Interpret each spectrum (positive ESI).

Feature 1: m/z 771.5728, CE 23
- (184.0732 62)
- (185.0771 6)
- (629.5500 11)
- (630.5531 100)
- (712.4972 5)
Ion formula C43H81NO8P+; adduct and structure open. The selected precursor is its M+1 isotope peak. RT 469 s.

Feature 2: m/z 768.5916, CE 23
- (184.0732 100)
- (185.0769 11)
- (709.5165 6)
Main product ions: 709.5165 C41H74O7P+, 184.0732 C5H15NO4P+. Ion formula probably C44H83NO7P+. Class: Glycerophospholipids. Estimated probability 0.87. The spectrum may be mixed. RT 471 s.

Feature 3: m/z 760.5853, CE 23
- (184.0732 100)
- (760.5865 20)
Likely formula C42H82NO8P ([M+H]+, ion C42H83NO8P+). Class: Glycerophospholipids. This scan alone may not settle the call. Estimated probability 0.86. RT 479 s.

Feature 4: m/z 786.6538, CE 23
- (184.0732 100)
Probably SM 40:2;O2, C45H89N2O6P, as [M+H]+. The selected precursor is its M+1 isotope peak. Estimated probability 0.84. The spectrum may be mixed. RT 481 s.

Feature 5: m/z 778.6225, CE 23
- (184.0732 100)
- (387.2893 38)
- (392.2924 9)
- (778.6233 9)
A weak lead: PC 35:0, C43H86NO8P, [M+H]+. The selected precursor is its M+2 isotope peak. Estimated probability 0.59. The spectrum may be mixed. RT 481 s.

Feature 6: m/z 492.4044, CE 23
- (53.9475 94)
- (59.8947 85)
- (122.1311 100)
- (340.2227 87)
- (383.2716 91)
Ion formula probably C30H54NO4+. This scan alone may not settle the call. Much of the strong signal is not assigned to this ion. RT 482 s.

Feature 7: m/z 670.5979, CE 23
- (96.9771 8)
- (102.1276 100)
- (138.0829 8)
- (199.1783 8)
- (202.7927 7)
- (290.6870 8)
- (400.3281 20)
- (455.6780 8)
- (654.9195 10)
Ion formula C40H80NO6+; adduct and structure open. Class: Glycerolipids. This scan alone may not settle the call. Estimated probability 0.97. RT 482 s.

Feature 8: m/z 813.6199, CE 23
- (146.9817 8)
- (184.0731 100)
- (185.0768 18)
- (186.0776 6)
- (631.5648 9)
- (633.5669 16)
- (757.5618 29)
Lipid PC 38:3 (C46H86NO8P, [M+H]+); chains and positions are not fixed. The selected precursor is its M+1 isotope peak. Estimated probability 0.92. RT 483 s.

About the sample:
Organism or sample type: Homo sapiens
Acquired on: Thermo Orbitrap Exploris 240
Material: cultured fibroblast cells
Strain: HFF-hTERT fibroblasts
Time: 24 hours post infection
Treatment: HCMV infection (TB40/E-GFP)
Sample: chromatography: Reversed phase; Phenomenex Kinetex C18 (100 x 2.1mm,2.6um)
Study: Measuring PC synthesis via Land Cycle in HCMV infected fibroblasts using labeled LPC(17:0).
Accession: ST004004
